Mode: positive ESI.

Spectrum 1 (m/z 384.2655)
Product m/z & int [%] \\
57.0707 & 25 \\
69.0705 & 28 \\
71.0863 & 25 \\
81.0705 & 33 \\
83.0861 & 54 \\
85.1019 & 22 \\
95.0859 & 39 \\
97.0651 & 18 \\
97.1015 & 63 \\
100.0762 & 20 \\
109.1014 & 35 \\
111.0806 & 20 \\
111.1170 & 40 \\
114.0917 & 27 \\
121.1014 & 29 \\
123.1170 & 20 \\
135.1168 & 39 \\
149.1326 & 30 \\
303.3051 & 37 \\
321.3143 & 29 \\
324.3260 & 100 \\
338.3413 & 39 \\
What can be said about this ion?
Fragments with one fitting formula: 149.1326 C11H17+, 135.1168 C10H15+, 121.1014 C9H13+, 114.0917 C6H12NO+, 111.1170 C8H15+, 111.0806 C7H11O+, 109.1014 C8H13+, 100.0762 C5H10NO+, 97.1015 C7H13+, 97.0651 C6H9O+, 95.0859 C7H11+, 85.1019 C6H13+, 83.0861 C6H11+, 81.0705 C6H9+, 71.0863 C5H11+, 69.0705 C5H9+, 57.0707 C4H9+. tR 6.1 min.

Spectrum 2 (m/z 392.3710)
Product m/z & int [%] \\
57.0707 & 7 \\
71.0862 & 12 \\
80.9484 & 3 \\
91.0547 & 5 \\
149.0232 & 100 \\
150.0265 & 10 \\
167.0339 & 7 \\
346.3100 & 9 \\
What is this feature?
Likely formula C22H46O4 ([M+NH4]+, ion C22H50NO4+). tR 6.1 min.

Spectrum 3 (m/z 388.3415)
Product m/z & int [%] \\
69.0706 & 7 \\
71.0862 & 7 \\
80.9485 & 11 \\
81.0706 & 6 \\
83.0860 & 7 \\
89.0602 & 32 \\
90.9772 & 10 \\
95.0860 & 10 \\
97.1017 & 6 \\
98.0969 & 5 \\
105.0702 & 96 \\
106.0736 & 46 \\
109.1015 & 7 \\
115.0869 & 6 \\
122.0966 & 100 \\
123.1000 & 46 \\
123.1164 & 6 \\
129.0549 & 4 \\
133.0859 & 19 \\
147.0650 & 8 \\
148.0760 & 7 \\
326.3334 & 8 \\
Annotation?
Fragments with one fitting formula: 122.0966 C8H12N+, 115.0869 C5H11N2O+, 109.1015 C8H13+, 105.0702 C8H9+, 97.1017 C7H13+, 95.0860 C7H11+, 89.0602 C4H9O2+, 83.0860 C6H11+, 81.0706 C6H9+, 71.0862 C5H11+, 69.0706 C5H9+. Often a marker: 89.0602 (polyethylene glycol unit); isomers are possible. tR 6.3 min.

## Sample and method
Organism or sample type: Mus musculus
Acquired on: Q Exactive Plus
Material: cells
Treatment: acetamiprid
Strain: Neuro-2a
Title: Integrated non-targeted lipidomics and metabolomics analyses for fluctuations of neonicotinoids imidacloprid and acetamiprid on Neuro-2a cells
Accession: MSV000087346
